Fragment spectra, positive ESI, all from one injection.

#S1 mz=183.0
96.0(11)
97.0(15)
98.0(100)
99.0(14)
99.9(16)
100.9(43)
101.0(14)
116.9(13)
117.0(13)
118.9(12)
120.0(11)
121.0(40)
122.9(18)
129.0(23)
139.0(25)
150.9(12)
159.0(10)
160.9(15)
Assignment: Likely inorganic or metal-containing ion. (p = 0.65). tR 1.1 min.

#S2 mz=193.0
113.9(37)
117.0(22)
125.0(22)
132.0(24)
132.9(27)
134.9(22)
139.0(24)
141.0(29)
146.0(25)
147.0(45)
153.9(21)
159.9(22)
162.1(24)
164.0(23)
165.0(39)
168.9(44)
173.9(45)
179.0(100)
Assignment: Likely inorganic or metal-containing ion. (p = 0.65). tR 1.1 min.

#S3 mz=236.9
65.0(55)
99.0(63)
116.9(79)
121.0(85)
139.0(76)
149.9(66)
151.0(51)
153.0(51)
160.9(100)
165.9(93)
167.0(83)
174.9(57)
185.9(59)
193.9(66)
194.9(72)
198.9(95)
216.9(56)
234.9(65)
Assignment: Likely inorganic or metal-containing ion. (p = 0.65). tR 1.2 min.

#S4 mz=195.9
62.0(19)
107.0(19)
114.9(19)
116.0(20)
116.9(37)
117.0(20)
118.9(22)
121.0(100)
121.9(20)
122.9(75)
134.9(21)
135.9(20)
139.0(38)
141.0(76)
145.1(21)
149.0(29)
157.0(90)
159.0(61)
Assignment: Likely inorganic or metal-containing ion. (p = 0.65). tR 1.2 min.

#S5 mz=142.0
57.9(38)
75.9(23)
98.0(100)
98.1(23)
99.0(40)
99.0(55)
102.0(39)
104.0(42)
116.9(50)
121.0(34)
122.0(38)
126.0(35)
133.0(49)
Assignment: Likely inorganic or metal-containing ion. (p = 0.65). tR 1.3 min.

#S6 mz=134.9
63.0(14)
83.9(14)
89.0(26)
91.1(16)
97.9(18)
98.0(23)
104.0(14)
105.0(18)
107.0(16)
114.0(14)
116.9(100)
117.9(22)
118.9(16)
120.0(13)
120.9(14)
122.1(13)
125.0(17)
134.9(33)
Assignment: Likely inorganic or metal-containing ion. (p = 0.65). tR 1.3 min.

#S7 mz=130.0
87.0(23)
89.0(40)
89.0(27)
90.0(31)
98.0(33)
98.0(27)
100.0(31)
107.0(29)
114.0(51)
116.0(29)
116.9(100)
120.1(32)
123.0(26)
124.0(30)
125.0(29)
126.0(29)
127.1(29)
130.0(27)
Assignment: Likely inorganic or metal-containing ion. (p = 0.65). tR 1.3 min.

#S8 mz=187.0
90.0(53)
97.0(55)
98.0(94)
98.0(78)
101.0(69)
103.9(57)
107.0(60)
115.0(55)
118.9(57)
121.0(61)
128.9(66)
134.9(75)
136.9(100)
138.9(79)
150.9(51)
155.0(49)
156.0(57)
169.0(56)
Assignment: Likely inorganic or metal-containing ion. (p = 0.65). tR 1.3 min.

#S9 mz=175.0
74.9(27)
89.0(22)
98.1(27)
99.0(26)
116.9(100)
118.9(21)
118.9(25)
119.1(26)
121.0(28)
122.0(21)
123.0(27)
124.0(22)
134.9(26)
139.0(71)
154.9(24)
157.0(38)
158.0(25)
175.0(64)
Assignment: Likely inorganic or metal-containing ion. (p = 0.65). tR 1.4 min.

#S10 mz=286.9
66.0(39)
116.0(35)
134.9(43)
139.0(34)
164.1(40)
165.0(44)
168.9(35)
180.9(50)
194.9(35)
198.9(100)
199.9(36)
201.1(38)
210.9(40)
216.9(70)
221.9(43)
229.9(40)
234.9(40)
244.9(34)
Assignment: Likely inorganic or metal-containing ion. (p = 0.65). tR 1.5 min.

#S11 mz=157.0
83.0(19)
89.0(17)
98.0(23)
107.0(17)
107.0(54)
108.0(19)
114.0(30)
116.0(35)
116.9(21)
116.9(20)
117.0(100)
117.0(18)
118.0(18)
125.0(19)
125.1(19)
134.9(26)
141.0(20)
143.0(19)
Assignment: Likely inorganic or metal-containing ion. (p = 0.65). tR 1.5 min.

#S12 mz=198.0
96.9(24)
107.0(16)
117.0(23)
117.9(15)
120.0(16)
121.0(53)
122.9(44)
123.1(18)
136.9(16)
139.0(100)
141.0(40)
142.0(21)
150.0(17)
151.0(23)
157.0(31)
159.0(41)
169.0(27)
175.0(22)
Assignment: Likely inorganic or metal-containing ion. (p = 0.65). tR 1.5 min.

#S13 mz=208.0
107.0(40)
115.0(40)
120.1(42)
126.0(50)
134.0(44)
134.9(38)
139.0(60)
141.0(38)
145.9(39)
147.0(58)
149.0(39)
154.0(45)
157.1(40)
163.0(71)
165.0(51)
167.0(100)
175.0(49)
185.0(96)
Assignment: Likely inorganic or metal-containing ion. (p = 0.65). tR 1.6 min.

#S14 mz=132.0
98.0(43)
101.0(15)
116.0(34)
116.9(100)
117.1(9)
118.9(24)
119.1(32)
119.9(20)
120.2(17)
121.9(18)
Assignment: Likely inorganic or metal-containing ion. (p = 0.65). tR 1.7 min.

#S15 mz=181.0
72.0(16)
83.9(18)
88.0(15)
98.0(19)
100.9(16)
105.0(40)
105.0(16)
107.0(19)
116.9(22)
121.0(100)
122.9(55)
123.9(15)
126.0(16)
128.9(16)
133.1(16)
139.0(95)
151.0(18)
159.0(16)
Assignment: Likely inorganic or metal-containing ion. (p = 0.65). tR 1.7 min.

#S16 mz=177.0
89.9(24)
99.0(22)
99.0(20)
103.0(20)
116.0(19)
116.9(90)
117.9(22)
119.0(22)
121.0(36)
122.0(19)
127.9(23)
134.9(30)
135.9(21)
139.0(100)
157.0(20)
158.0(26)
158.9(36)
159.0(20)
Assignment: Likely inorganic or metal-containing ion. (p = 0.65). tR 1.7 min.

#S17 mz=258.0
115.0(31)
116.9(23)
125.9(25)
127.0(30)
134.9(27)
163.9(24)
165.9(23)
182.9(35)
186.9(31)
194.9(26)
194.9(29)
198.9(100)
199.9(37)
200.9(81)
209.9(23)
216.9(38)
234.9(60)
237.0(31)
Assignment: Likely inorganic or metal-containing ion. (p = 0.65). tR 1.8 min.

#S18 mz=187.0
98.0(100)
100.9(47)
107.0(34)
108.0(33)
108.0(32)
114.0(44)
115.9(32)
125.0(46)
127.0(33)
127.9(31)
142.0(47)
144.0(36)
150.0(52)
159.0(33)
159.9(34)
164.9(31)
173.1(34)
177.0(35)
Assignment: Likely inorganic or metal-containing ion. (p = 0.65). tR 1.8 min.

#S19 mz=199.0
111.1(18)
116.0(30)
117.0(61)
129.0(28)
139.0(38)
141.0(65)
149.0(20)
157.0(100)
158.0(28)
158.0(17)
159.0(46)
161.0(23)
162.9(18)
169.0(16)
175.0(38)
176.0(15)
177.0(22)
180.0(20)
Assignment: Likely inorganic or metal-containing ion. (p = 0.65). tR 1.9 min.

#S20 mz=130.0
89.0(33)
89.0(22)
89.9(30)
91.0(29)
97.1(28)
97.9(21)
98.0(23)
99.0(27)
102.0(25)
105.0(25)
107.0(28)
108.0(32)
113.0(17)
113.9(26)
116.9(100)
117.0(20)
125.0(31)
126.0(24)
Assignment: Likely inorganic or metal-containing ion. (p = 0.65). tR 1.9 min.

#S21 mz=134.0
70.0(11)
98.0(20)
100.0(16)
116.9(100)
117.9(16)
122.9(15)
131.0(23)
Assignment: Likely inorganic or metal-containing ion. (p = 0.65). tR 1.9 min.

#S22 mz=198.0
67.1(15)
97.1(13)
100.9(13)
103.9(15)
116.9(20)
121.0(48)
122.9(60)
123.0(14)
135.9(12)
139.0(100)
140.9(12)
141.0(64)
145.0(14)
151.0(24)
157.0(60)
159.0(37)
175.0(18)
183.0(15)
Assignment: Likely inorganic or metal-containing ion. (p = 0.65). tR 2.0 min.

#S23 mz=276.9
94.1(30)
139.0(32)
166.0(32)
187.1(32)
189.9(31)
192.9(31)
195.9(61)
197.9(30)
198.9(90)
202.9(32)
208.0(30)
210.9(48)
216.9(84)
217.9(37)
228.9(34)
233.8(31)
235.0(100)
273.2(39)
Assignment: Likely inorganic or metal-containing ion. (p = 0.65). tR 2.0 min.

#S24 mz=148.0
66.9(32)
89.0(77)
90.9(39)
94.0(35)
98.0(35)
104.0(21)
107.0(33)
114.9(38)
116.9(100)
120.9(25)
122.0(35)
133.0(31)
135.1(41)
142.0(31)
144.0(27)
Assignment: Likely inorganic or metal-containing ion. (p = 0.65). tR 2.0 min.

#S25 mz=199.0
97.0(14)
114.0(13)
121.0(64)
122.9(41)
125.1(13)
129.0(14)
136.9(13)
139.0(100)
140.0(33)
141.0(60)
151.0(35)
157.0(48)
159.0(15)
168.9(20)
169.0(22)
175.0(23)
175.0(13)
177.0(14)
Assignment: Likely inorganic or metal-containing ion. (p = 0.65). tR 2.1 min.

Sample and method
Sample origin: Homo sapiens
MS platform: maXis
Preparation in this study: Sputum collected in liquid nitrogen dewar; extracted with ethyl acetate and methanol; 1 hour HPLC run on maXis QTOF.
Material: sputum
Clinical group: cystic fibrosis
Method: maXis, HPLC 1 hour
Project: HPLC CF Sputa Ex v St May 2014 maxis
